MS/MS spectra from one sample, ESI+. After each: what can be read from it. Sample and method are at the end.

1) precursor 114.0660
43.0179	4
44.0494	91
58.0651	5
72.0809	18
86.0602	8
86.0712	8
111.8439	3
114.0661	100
[M+H]+ of C4H7N3O, probably Creatinine, CN1CC(=O)NC1=N. Likely class: Carboxylic acids and derivatives. Confidence 0.87. Retention 9.9 min. CE 50.
Structure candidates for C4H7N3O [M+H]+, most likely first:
  Creatinine, CN1CC(=O)NC1=N 0.87
  none of these 0.13

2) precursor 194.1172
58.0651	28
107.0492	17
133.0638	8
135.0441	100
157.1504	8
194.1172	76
Mass differences fit C3H9N to 135.0441. By mass alone: 107.0492 C7H7O+, 58.0651 C3H8N+. Retention 10.0 min. CE 50.

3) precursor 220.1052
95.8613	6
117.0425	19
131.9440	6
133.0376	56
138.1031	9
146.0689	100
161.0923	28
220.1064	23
Tentatively Hercynine, C[N+](C)(C)C(Cc1cnc[nH]1)C(=O)[O-] (C9H15N3O2, [M+Na]+). Likely class: Carboxylic acids and derivatives. Confidence 0.58. Retention 10.0 min. CE 50.
Structure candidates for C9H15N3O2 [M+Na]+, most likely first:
  Hercynine, C[N+](C)(C)C(Cc1cnc[nH]1)C(=O)[O-] 0.58
  none of these 0.42

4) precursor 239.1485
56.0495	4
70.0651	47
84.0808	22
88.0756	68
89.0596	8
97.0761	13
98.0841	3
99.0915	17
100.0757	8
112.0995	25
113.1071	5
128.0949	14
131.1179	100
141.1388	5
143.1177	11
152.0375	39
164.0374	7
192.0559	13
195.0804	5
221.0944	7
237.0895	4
By mass alone: 131.1179 C6H15N2O+, 88.0756 C4H10NO+, 70.0651 C4H8N+. The spectrum may be mixed. Retention 9.9 min. CE 50.

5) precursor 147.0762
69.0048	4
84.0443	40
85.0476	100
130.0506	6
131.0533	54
The ion is C5H11N2O3+. Much of the strong signal is not assigned to this ion. Retention 9.9 min. CE 50.

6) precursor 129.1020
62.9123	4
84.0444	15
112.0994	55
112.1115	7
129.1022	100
C6H13N2O+; most likely C6H12N2O as [M+H]+. No structure assigned. Confidence 0.73. Retention 9.9 min. CE 50.

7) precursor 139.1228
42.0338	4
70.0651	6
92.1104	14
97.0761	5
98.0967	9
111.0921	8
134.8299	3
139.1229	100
The ion is C8H15N2+. Confidence 1.00. Retention 10.0 min. CE 50.

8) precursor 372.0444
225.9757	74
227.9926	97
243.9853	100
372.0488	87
Likely inorganic or metal-containing ion. This scan alone may not settle the call. Confidence 0.78. Retention 10.0 min. CE 50.

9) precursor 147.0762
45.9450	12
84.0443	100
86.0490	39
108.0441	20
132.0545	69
C5H11N2O3+; most likely C5H10N2O3 as [M+H]+. No structure assigned. Much of the strong signal is not assigned to this ion. Retention 10.0 min. CE 50.

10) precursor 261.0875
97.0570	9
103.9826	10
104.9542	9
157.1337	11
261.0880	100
The ion is C8H18N2NaO4S+. This scan alone may not settle the call. Retention 9.9 min. CE 50.

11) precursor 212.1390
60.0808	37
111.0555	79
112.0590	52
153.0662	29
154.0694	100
The ion is C10H18N3O2+. This scan alone may not settle the call. Much of the strong signal is not assigned to this ion. Retention 10.0 min. CE 50.

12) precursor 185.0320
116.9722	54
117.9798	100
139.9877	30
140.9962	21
The ion is C5H10KN2O3+. Another ion of the same compound would help confirm this. Much of the strong signal is not assigned to this ion. Retention 10.0 min. CE 50.

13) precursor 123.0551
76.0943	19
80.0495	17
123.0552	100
The ion is C6H7N2O+. This scan alone may not settle the call. Retention 10.0 min. CE 50.

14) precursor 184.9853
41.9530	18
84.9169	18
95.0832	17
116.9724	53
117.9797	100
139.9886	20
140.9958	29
Likely inorganic or metal-containing ion. Confidence 0.80. The spectrum may be mixed. Retention 10.0 min. CE 50.

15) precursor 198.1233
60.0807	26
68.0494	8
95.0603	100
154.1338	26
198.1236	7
[M+H]+ of C9H15N3O2, probably Hercynine, C[N+](C)(C)C(Cc1cnc[nH]1)C(=O)[O-]. Likely class: Carboxylic acids and derivatives. Confidence 0.71. Retention 10.0 min. CE 50.
Structure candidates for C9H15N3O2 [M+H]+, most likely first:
  Hercynine, C[N+](C)(C)C(Cc1cnc[nH]1)C(=O)[O-] 0.71
  none of these 0.29

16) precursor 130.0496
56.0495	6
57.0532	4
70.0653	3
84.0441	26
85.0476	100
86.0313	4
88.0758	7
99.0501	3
The ion is C5H8NO3+. Much of the strong signal is not assigned to this ion. Retention 10.0 min. CE 50.

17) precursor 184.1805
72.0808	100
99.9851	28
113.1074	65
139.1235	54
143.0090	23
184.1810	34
C10H22N3+; most likely C10H21N3 as [M+H]+. No structure assigned. Confidence 0.82. Retention 9.9 min. CE 50.

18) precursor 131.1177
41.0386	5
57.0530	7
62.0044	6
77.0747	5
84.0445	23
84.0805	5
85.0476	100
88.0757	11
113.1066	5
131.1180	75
Tentative composition C6H15N2O+. May be an in-source fragment. Much of the strong signal is not assigned to this ion. The spectrum may be mixed. Retention 9.9 min. CE 50.

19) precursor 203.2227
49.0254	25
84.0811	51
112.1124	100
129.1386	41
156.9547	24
The ion is C10H27N4+. Much of the strong signal is not assigned to this ion. Retention 10.0 min. CE 50.

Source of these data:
Mass spectrometer: Thermo Orbitrap Exploris 240
Run type: pooled QC
Sample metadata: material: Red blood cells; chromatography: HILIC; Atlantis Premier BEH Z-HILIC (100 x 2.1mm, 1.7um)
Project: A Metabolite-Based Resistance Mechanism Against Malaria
